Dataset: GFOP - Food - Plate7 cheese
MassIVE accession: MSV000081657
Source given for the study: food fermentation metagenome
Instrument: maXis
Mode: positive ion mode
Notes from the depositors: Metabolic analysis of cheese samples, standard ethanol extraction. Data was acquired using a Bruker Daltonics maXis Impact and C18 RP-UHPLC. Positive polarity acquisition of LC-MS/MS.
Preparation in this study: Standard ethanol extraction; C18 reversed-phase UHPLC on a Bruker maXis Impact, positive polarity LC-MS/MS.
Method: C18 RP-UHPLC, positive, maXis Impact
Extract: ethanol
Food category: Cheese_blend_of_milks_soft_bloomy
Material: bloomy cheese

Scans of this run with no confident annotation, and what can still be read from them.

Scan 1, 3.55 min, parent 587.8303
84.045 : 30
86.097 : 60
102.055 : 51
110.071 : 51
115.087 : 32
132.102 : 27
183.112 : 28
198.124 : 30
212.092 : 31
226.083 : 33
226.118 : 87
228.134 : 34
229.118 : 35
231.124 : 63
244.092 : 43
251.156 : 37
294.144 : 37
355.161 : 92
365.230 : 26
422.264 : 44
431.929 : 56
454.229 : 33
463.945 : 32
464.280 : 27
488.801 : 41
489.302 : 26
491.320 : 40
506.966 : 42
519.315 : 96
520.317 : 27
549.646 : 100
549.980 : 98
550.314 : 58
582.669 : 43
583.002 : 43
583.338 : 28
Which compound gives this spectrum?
By mass alone: 115.087 C5H11N2O+, 110.071 C5H8N3+, 102.055 C4H8NO2+, 86.097 C5H12N+, 84.045 C4H6NO+. Possible markers: 110.071 (histidine immonium), 86.097 (leucine or isoleucine immonium), 84.045 (glutamate or glutamine fragment).

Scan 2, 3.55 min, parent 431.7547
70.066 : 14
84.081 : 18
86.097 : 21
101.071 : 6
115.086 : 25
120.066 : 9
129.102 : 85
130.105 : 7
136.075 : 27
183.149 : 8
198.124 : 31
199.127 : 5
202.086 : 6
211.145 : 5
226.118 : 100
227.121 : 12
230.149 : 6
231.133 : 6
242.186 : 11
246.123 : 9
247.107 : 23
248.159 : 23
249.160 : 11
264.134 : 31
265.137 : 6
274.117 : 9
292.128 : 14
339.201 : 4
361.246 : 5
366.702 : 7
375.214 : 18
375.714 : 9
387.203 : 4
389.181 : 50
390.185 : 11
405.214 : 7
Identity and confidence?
By mass alone: 120.066 C4H10NO3+, 115.086 C5H11N2O+, 101.071 C4H9N2O+, 86.097 C5H12N+, 84.081 C5H10N+, 70.066 C4H8N+. Possible markers: 86.097 (leucine or isoleucine immonium), 84.081 (lysine or pipecolate immonium).

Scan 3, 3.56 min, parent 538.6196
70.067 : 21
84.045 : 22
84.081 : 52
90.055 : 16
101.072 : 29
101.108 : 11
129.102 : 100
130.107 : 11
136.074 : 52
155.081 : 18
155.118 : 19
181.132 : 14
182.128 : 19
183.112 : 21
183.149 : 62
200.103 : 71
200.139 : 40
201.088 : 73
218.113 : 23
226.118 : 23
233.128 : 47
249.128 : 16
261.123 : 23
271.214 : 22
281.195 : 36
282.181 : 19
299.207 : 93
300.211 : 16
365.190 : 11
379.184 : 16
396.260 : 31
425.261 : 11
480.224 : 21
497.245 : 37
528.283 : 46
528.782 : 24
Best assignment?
By mass alone: 101.108 C5H13N2+, 101.072 C4H9N2O+, 90.055 C3H8NO2+, 84.081 C5H10N+, 84.045 C4H6NO+. Possible markers: 84.081 (lysine or pipecolate immonium), 84.045 (glutamate or glutamine fragment).

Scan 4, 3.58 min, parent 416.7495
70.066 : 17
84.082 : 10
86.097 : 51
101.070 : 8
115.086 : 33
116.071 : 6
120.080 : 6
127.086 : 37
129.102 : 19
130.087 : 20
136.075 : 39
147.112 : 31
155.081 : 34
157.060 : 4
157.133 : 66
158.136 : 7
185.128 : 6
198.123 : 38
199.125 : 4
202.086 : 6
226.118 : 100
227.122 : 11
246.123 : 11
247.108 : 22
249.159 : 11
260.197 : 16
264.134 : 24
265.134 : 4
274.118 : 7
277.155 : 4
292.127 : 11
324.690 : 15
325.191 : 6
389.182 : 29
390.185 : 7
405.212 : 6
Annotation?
By mass alone: 147.112 C6H15N2O2+, 130.087 C6H12NO2+, 120.080 C8H10N+, 116.071 C5H10NO2+, 115.086 C5H11N2O+, 101.070 C4H9N2O+, 86.097 C5H12N+, 84.082 C5H10N+, 70.066 C4H8N+. Possible markers: 86.097 (leucine or isoleucine immonium), 70.066 (proline immonium).

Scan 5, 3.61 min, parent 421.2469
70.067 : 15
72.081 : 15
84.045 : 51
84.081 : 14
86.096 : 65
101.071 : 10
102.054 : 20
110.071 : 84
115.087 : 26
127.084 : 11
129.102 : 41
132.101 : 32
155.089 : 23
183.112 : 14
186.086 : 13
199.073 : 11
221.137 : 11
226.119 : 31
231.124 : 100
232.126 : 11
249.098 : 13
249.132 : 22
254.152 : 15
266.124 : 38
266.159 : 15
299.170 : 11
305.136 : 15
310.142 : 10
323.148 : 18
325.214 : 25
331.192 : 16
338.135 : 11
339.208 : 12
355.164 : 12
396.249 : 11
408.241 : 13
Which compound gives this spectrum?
By mass alone: 115.087 C5H11N2O+, 110.071 C5H8N3+, 101.071 C4H9N2O+, 86.096 C5H12N+, 84.081 C5H10N+, 84.045 C4H6NO+, 72.081 C4H10N+. Possible markers: 110.071 (histidine immonium), 86.096 (leucine or isoleucine immonium), 84.045 (glutamate or glutamine fragment).

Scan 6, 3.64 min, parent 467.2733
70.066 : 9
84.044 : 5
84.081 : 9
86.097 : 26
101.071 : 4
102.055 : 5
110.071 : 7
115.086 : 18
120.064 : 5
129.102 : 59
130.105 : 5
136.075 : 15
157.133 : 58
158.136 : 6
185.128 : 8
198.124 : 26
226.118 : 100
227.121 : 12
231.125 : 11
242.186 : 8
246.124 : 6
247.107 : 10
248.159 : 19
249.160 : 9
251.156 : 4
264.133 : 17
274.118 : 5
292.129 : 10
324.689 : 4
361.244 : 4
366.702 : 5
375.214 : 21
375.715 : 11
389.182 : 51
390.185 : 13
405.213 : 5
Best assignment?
By mass alone: 115.086 C5H11N2O+, 110.071 C5H8N3+, 86.097 C5H12N+, 84.081 C5H10N+, 70.066 C4H8N+. Possible markers: 86.097 (leucine or isoleucine immonium).

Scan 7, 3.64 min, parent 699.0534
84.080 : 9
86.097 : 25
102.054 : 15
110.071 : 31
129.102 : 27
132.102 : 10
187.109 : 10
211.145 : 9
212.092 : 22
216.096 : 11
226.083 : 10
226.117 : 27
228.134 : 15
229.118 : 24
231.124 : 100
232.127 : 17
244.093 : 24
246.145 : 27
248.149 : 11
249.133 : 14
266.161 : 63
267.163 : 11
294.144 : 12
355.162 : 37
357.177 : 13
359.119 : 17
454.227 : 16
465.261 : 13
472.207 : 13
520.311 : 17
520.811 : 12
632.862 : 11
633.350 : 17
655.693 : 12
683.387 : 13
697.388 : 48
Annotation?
By mass alone: 102.054 C4H8NO2+, 86.097 C5H12N+, 84.080 C5H10N+. Possible markers: 86.097 (leucine or isoleucine immonium).

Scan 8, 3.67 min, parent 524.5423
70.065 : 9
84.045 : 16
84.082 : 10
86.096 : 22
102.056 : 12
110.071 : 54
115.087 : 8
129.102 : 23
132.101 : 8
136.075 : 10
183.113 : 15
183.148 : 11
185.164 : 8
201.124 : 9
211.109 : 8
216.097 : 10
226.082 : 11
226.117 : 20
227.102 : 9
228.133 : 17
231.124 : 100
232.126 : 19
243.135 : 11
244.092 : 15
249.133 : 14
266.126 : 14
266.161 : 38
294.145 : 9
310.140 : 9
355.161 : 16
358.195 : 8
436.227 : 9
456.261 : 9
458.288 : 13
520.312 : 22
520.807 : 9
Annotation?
By mass alone: 115.087 C5H11N2O+, 102.056 C4H8NO2+, 86.096 C5H12N+, 84.082 C5H10N+, 84.045 C4H6NO+, 70.065 C4H8N+. Possible markers: 86.096 (leucine or isoleucine immonium), 84.045 (glutamate or glutamine fragment).

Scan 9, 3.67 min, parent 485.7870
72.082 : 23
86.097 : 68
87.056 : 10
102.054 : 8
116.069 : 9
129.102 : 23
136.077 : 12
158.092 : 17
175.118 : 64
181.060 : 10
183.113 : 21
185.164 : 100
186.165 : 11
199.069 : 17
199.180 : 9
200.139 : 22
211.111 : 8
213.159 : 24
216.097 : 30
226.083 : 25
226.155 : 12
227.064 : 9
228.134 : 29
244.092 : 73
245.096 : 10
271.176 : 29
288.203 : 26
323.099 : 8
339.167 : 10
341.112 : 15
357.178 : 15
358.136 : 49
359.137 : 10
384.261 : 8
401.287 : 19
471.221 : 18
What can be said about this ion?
By mass alone: 158.092 C6H12N3O2+, 136.077 C8H10NO+, 87.056 C3H7N2O+, 86.097 C5H12N+, 72.082 C4H10N+. Possible markers: 86.097 (leucine or isoleucine immonium).

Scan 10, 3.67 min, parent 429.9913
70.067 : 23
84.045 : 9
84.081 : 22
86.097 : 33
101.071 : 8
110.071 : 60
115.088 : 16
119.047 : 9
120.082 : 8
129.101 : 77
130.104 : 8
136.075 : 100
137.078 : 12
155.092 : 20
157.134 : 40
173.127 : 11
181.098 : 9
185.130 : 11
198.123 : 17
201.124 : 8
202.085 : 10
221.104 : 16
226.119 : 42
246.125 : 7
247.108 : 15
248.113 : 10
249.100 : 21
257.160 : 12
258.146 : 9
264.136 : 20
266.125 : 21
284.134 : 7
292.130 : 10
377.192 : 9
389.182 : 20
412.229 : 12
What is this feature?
By mass alone: 157.134 C8H17N2O+, 155.092 C6H11N4O+, 120.082 C8H10N+, 115.088 C5H11N2O+, 110.071 C5H8N3+, 101.071 C4H9N2O+, 86.097 C5H12N+, 84.081 C5H10N+, 84.045 C4H6NO+. Possible markers: 110.071 (histidine immonium), 86.097 (leucine or isoleucine immonium), 84.081 (lysine or pipecolate immonium).

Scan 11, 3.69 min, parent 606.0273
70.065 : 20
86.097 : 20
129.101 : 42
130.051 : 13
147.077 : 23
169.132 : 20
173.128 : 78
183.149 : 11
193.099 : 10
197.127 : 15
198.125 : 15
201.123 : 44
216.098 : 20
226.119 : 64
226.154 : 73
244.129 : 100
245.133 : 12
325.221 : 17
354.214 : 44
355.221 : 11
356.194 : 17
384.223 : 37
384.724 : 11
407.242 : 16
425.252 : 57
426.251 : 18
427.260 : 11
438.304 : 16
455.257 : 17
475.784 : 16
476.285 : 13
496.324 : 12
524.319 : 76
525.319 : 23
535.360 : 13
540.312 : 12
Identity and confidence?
By mass alone: 86.097 C5H12N+, 70.065 C4H8N+. Possible markers: 86.097 (leucine or isoleucine immonium), 70.065 (proline immonium).

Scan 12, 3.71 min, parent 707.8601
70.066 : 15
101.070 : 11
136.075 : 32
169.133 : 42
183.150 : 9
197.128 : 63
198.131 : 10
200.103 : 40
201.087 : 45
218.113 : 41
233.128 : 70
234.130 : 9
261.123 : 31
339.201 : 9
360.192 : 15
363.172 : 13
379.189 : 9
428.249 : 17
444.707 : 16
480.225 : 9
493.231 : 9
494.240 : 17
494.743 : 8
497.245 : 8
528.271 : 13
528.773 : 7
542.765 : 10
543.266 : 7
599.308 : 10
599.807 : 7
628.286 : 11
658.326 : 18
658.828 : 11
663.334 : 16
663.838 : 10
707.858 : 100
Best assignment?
By mass alone: 101.070 C4H9N2O+, 70.066 C4H8N+. Possible markers: 70.066 (proline immonium).

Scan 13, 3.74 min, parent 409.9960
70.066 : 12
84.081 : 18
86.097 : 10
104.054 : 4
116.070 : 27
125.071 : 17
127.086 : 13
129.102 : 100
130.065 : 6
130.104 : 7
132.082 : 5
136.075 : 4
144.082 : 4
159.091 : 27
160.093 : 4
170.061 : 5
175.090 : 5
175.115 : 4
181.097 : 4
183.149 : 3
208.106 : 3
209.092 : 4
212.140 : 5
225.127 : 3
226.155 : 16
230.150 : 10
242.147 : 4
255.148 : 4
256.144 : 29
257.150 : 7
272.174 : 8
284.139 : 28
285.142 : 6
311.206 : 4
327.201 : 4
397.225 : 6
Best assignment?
By mass alone: 159.091 C10H11N2+, 130.065 C9H8N+, 116.070 C5H10NO2+, 86.097 C5H12N+, 84.081 C5H10N+. Possible markers: 159.091 (tryptophan immonium), 84.081 (lysine or pipecolate immonium).

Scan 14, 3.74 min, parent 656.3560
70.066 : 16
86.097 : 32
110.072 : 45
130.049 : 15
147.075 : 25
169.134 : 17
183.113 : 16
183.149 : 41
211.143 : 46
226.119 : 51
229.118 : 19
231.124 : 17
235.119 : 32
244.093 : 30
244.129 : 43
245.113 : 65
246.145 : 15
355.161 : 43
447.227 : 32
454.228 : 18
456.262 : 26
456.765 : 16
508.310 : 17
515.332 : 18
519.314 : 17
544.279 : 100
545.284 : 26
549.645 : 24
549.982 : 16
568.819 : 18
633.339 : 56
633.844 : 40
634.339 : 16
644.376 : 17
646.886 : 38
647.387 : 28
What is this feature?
By mass alone: 130.049 C5H8NO3+, 86.097 C5H12N+, 70.066 C4H8N+. Possible markers: 86.097 (leucine or isoleucine immonium), 70.066 (proline immonium).

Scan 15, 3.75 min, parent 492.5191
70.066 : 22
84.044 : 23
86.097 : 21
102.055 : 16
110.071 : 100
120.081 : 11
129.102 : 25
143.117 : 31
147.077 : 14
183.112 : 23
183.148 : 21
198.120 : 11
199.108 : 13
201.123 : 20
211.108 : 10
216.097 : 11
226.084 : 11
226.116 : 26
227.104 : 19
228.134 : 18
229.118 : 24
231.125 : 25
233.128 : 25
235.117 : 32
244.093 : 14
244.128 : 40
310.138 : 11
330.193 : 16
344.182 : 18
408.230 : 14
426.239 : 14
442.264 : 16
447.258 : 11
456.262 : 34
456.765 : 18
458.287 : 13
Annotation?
By mass alone: 120.081 C8H10N+, 102.055 C4H8NO2+, 86.097 C5H12N+, 84.044 C4H6NO+. Possible markers: 86.097 (leucine or isoleucine immonium), 84.044 (glutamate or glutamine fragment).
